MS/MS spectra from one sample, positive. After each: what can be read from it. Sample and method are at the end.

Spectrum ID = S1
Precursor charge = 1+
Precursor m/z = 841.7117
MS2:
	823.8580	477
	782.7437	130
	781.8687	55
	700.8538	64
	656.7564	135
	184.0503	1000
Ion C49H98N2O6P+, likely [M+H]+ of C49H97N2O6P; structure open. This scan alone may not settle the call. It comes off at 3853 s.

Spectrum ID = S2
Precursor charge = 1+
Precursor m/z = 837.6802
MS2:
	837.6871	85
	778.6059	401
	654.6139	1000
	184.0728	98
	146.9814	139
Losses from the precursor: C3H9N to 778.6059. Main product ions: 778.6059 C44H86NNaO6P+, 146.9814 C2H5NaO4P+. Likely the lipid SM 42:1;O2 (C47H95N2O6P, [M+Na]+). It comes off at 3858 s.

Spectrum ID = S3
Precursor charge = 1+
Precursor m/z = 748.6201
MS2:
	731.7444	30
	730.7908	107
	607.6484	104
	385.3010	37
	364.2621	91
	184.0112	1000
The ion is C42H87NO7P+. This scan alone may not settle the call. Some main peaks are unassigned, so the spectrum may be mixed. It comes off at 3861 s.

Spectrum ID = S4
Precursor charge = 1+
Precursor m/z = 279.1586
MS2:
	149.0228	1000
Best ion formula, uncertain: C16H23O4+. Class: Benzene and substituted derivatives. This scan alone may not settle the call. It comes off at 3866 s.
Candidates for C16H22O4 [M+H]+, with the chance of each: Diisobutyl phthalate, CC(C)COC(=O)c1ccccc1C(=O)OCC(C)C: 22%; Dibutyl phthalate, CCCCOC(=O)c1ccccc1C(=O)OCCCC: 4%; Octyl hydrogen phthalate, CCCCCCCCOC(=O)c1ccccc1C(=O)O: 3%; something else: 71%

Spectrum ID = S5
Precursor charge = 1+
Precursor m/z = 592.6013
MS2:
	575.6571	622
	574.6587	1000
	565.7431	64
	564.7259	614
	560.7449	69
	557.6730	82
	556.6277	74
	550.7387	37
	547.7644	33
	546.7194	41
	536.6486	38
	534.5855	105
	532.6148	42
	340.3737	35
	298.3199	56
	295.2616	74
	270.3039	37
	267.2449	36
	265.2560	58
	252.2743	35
The ion is C39H78NO2+. This scan alone may not settle the call. It comes off at 3868 s.

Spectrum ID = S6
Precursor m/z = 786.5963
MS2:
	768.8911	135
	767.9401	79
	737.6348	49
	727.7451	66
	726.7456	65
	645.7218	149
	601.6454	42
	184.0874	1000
Best ion formula, uncertain: C44H85NO8P+. This scan alone may not settle the call. It comes off at 3872 s.

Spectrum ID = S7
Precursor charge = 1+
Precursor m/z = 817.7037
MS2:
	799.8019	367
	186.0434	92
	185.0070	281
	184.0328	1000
Best ion formula, uncertain: C47H96N2O6P+. The selected precursor is its M+2 isotope peak. It comes off at 3874 s.

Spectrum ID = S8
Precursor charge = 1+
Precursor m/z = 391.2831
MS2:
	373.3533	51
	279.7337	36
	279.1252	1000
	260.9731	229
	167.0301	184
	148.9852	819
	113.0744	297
Best ion formula, uncertain: C24H39O4+. This scan alone may not settle the call. Some main peaks are unassigned, so the spectrum may be mixed. It comes off at 3878 s.

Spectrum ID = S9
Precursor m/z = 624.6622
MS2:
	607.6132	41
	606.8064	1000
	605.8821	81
Likely inorganic or metal-containing ion. This scan alone may not settle the call. It comes off at 3880 s.

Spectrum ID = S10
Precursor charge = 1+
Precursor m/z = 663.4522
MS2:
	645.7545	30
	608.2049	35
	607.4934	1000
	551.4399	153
The ion is C42H64O4P+. This scan alone may not settle the call. Some main peaks are unassigned, so the spectrum may be mixed. It comes off at 3880 s.

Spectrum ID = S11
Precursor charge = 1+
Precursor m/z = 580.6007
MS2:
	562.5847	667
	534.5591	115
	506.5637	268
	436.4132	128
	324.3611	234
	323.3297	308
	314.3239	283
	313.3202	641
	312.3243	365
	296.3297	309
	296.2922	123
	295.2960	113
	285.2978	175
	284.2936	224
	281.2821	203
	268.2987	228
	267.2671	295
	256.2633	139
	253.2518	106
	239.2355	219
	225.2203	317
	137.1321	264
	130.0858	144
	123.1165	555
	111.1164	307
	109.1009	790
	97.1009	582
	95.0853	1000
Losses from the precursor: C2H6O to 534.5591. Low-mass fragments fit 123.1165 C9H15+, 111.1164 C8H15+, 109.1009 C8H13+, 97.1009 C7H13+, 95.0853 C7H11+. It comes off at 3882 s.

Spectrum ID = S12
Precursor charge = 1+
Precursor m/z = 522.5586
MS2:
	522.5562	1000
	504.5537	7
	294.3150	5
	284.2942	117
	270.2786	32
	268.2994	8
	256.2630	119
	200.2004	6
Fragments: 284.2942 C18H38NO+, 270.2786 C17H36NO+, 268.2994 C18H38N+, 256.2630 C16H34NO+. [M+H]+ of C35H71NO; a weak lead is N-heptadecyloctadecanamide, CCCCCCCCCCCCCCCCCNC(=O)CCCCCCCCCCCCCCCCC or something close to it. It comes off at 3883 s.
Candidates for C35H71NO [M+H]+, with the chance of each: N-heptadecyloctadecanamide, CCCCCCCCCCCCCCCCCNC(=O)CCCCCCCCCCCCCCCCC: 23%; CCCCCCCCCCCCCCCCCCCNC(=O)CCCCCCCCCCCCCCC (in silico): 13%; N-octadecylheptadecanamide, CCCCCCCCCCCCCCCCCCNC(=O)CCCCCCCCCCCCCCCC: 3%; something else: 61%

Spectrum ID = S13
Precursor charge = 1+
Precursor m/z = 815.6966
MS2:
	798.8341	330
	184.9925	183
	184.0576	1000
Best ion formula, uncertain: C47H96N2O6P+. This scan alone may not settle the call. Some main peaks are unassigned, so the spectrum may be mixed. It comes off at 3889 s.

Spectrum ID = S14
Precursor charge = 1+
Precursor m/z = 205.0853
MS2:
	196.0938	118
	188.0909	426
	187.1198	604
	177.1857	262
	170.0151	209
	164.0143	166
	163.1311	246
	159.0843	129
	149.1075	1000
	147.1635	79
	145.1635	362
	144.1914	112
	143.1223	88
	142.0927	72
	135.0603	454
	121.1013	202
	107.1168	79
The ion is C12H13O3+. This scan alone may not settle the call. Some main peaks are unassigned, so the spectrum may be mixed. It comes off at 3892 s.

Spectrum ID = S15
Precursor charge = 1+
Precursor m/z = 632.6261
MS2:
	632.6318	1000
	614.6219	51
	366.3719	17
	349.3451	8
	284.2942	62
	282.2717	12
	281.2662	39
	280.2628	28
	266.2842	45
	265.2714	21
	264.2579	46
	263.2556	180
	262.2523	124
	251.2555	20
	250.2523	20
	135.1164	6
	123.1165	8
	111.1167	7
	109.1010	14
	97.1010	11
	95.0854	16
Low-mass fragments fit 109.1010 C8H13+, 97.1010 C7H13+, 95.0854 C7H11+. It comes off at 3892 s.

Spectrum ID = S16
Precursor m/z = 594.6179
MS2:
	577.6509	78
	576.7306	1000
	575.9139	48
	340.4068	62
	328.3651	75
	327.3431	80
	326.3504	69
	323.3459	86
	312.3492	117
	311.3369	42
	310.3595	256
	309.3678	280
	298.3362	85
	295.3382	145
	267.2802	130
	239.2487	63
Best ion formula, uncertain: C39H80NO2+. This scan alone may not settle the call. It comes off at 3894 s.

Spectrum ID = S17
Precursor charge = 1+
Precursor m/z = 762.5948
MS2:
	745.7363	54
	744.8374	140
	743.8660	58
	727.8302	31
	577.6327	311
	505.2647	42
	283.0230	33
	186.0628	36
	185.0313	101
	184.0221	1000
Best ion formula, uncertain: C42H85NO8P+. This scan alone may not settle the call. It comes off at 3896 s.

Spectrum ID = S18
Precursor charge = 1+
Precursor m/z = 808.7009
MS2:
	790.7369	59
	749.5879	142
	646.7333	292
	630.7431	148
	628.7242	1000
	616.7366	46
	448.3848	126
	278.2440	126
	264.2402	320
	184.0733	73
Best ion formula, uncertain: C49H94NO7+. This scan alone may not settle the call. Some main peaks are unassigned, so the spectrum may be mixed. It comes off at 3897 s.

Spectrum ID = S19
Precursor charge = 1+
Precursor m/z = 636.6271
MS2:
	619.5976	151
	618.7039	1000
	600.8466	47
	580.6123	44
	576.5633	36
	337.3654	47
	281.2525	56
Losses from the precursor: NH3 to 619.5976. The ion is C41H82NO3+. This scan alone may not settle the call. It comes off at 3902 s.

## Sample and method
Sample origin: Homo sapiens
Mass spectrometer: LTQ Orbitrap Velos
Run details: treatment: mock infection (control); method: lipidomics LC-MS/MS, HSST3 column, positive mode; material: primary lung fibroblasts; time: 0 h
Study: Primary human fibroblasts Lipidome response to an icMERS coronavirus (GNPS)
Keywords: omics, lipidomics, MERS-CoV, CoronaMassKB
